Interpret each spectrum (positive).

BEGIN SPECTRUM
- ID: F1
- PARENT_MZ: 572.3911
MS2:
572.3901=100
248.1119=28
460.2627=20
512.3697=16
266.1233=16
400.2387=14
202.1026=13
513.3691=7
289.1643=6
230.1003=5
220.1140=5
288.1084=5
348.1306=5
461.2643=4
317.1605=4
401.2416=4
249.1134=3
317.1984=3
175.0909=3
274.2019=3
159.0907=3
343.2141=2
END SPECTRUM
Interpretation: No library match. No formula scored well. Neutral losses: C2H4O2 to 512.3697. tR 533 s.

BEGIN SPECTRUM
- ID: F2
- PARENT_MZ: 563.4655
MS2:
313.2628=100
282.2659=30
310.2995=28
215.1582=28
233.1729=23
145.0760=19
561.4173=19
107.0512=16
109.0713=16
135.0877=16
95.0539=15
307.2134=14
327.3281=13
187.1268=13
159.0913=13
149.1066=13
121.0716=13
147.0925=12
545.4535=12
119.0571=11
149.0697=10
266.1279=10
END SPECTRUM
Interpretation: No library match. No formula scored well. Neutral losses: H2O to 545.4535. By mass alone: 145.0760 C9H9N2+. tR 532 s.

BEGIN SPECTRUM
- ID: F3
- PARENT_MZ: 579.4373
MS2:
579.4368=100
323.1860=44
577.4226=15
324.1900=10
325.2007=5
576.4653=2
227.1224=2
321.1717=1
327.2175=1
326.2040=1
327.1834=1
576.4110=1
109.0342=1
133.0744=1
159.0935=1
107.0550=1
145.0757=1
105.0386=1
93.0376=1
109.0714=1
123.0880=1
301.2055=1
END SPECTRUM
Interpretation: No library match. Tentative formulas, best first: C33H59N2O6+ (46% of fragment height). tR 595 s.

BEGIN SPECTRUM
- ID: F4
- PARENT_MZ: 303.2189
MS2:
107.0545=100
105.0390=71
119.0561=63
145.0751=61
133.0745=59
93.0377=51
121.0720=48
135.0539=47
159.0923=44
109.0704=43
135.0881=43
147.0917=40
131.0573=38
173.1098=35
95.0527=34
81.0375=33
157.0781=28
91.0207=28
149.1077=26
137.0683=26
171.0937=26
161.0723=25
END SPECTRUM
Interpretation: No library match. No formula scored well. By mass alone: 149.1077 C9H13N2+. tR 544 s.

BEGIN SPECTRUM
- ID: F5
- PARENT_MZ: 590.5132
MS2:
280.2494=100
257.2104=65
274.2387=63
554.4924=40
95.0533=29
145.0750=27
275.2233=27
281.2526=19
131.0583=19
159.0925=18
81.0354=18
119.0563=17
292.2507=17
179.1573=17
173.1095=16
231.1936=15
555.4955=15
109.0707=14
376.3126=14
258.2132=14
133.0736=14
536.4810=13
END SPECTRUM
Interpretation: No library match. No formula scored well. Neutral losses: 2 H2O to 554.4924, 3 H2O to 536.4810. tR 602 s.

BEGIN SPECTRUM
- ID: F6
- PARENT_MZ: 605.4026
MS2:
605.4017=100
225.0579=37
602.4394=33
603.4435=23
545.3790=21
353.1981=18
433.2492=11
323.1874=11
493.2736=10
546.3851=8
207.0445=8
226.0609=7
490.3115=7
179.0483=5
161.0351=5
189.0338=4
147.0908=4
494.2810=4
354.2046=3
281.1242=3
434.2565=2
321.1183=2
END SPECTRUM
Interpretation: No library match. No formula scored well. Neutral losses: C2H4O2 to 545.3790. tR 562 s.

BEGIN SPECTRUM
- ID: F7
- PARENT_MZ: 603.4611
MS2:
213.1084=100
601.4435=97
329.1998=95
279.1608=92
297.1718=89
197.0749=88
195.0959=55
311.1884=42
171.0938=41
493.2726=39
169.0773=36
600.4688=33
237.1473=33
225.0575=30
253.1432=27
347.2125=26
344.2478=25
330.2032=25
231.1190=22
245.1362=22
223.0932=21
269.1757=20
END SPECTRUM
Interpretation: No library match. No formula scored well. tR 557 s.

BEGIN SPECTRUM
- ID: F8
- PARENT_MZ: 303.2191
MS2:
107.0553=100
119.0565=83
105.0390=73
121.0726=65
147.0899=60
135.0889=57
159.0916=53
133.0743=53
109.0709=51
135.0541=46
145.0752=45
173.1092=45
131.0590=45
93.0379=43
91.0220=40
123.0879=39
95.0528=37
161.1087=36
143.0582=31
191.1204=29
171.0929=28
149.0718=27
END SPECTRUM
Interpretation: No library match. No formula scored well. tR 547 s.

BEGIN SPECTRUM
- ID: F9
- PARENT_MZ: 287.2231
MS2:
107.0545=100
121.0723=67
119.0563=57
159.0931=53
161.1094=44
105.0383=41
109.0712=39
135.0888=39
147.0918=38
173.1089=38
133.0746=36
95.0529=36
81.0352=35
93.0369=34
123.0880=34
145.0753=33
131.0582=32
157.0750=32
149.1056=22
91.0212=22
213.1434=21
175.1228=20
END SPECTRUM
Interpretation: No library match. No formula scored well. tR 546 s.

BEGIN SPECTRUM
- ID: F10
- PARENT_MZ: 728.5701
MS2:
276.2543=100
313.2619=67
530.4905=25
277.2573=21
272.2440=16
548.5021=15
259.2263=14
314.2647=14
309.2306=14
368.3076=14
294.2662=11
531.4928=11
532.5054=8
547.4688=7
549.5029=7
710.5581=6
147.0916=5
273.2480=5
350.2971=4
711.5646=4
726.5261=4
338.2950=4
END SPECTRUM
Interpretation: Probably HexCer 35:2;O3, C41H77NO9, as [M+H]+. Confidence 0.79. tR 555 s.
Annotated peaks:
  710.5581 C41H76NO8+ (H2O lost)
  548.5021 C35H66NO3+
  368.3076 C26H40O+•
  309.2306 C18H31NO3+•
  276.2543 C15H34NO3+
  259.2263 C15H31O3+

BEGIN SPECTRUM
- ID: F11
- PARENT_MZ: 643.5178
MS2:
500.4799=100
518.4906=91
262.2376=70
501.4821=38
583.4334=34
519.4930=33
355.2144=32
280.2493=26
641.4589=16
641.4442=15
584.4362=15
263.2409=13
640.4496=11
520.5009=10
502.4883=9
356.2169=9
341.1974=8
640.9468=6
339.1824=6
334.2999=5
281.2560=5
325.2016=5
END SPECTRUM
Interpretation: Ion formula probably C36H72N2O5P+. This ion alone may not settle the call. tR 569 s.

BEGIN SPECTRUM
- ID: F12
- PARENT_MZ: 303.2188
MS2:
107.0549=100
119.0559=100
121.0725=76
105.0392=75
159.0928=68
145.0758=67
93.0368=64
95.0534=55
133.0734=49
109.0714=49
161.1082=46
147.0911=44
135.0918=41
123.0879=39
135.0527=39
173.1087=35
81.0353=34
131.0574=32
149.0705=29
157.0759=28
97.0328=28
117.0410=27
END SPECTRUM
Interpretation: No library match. No formula scored well. By mass alone: 157.0759 C10H9N2+, 145.0758 C9H9N2+, 135.0918 C8H11N2+. tR 550 s.

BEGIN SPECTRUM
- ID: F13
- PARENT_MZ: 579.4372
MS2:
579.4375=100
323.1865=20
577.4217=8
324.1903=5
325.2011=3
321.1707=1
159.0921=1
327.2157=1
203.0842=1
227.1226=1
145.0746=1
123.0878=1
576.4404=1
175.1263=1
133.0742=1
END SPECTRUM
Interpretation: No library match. Tentative formulas, best first: C33H59N2O6+ (61% of fragment height). tR 594 s.

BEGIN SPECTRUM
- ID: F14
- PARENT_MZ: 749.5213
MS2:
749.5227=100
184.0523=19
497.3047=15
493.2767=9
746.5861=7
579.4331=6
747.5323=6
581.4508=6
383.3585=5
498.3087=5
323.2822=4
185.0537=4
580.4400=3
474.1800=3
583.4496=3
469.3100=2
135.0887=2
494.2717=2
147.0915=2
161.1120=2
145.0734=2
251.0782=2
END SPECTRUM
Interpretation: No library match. No formula scored well. tR 599 s.

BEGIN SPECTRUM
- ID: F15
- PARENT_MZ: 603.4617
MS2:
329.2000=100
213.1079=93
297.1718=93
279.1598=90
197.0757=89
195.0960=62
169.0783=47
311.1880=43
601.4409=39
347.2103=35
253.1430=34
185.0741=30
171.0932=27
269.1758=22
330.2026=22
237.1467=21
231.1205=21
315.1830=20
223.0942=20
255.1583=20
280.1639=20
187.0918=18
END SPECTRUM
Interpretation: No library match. No formula scored well. tR 555 s.

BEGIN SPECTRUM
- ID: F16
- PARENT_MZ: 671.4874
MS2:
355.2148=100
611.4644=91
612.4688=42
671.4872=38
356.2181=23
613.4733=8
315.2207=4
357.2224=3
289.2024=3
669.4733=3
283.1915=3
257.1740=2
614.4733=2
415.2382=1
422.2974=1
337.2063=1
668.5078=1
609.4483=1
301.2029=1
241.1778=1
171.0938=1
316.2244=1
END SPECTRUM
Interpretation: Ion formula probably C39H68NaO7+. tR 602 s.

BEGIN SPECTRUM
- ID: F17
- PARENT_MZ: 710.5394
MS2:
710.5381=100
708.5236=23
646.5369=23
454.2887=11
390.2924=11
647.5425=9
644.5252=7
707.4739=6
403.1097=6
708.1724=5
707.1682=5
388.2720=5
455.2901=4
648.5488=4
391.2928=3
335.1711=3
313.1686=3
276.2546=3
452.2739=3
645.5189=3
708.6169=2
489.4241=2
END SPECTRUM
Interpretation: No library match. No formula scored well. tR 551 s.

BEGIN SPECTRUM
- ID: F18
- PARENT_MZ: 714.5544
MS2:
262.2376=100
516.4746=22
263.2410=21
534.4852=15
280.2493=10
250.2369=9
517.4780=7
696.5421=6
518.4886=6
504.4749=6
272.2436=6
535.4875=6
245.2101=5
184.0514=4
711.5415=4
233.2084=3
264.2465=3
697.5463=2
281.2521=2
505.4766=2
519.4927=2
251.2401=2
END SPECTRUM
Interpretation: Tentatively the lipid HexCer 34:2;O3 (C40H75NO9, [M+H]+). Confidence 0.51. tR 541 s.
Annotated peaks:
  696.5421 C40H74NO8+ (H2O lost)
  262.2376 C14H32NO3+
  245.2101 C14H29O3+

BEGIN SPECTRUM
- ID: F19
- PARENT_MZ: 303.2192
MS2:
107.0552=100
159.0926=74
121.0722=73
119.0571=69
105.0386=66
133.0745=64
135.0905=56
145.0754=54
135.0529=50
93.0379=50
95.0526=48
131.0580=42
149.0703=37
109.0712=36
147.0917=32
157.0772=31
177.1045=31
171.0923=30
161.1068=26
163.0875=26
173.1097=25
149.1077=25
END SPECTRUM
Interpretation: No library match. No formula scored well. By mass alone: 171.0923 C11H11N2+, 161.1068 C10H13N2+, 149.1077 C9H13N2+. tR 552 s.

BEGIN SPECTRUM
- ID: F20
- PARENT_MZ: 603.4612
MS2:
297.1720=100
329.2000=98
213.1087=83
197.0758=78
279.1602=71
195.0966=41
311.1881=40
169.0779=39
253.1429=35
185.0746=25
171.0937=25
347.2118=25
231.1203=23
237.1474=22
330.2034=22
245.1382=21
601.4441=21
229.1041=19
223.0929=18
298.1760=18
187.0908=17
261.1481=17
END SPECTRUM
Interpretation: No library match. No formula scored well. tR 554 s.

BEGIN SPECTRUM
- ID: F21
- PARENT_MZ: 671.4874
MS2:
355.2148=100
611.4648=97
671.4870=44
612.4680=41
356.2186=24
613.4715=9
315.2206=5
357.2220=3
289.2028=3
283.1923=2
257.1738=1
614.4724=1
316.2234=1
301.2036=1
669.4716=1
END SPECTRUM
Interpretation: Ion formula probably C39H68NaO7+. tR 600 s.

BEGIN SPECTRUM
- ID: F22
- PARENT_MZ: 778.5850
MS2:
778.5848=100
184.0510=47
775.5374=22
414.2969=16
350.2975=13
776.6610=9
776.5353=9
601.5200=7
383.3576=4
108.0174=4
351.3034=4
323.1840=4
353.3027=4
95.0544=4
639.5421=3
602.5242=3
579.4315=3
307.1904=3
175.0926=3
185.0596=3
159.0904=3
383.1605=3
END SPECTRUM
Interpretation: Ion formula probably C43H81NNaO9+. This ion alone may not settle the call. Confidence 0.66. tR 595 s.
Annotated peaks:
  778.5848 precursor
  601.5200 C39H69O4+
  414.2969 C24H41NNaO3+
  353.3027 C20H42NaO3+
  350.2975 C26H38+•
  323.1840 C16H28NaO5+
  307.1904 C18H27O4+
  185.0596 C12H9O2+
  184.0510 C12H8O2+•

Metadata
Organism: Sarcophyton glaucum
Mass spectrometer: maXis
Extract: dichloromethane-methanol (1:1)
Method: C18 reverse phase, ESI positive, maXis
Genotype: clade F
Material: soft coral tissue, dried
Latitude and longitude as deposited: 7.27 N, 134.53 E
Title: Sarcophyton coral samples from Palau
